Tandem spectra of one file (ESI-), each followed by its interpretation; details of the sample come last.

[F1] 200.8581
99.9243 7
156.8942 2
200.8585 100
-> Reads as inorganic or metal-containing ion. A better scan would help confirm this. It comes off at 427 s. Collision energy 21.5.

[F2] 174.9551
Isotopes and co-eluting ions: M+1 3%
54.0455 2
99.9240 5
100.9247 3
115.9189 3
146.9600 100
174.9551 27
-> Reads as inorganic or metal-containing ion. It comes off at 427 s. Collision energy 21.5.

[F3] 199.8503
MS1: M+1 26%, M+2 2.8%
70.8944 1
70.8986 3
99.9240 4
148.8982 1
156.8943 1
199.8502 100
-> Reads as inorganic or metal-containing ion. It comes off at 428 s. Collision energy 21.5.

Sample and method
Source: Solanum lycopersicum
MS platform: Thermo Q Exactive Plus Orbitrap
Study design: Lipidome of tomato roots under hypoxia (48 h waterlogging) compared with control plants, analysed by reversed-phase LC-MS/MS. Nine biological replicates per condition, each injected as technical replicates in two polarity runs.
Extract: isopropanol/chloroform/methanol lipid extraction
Strain: Moneymaker
Material: roots
Method: C30 reversed phase, negative mode
Treatment: hypoxia (48 h waterlogging)
Title: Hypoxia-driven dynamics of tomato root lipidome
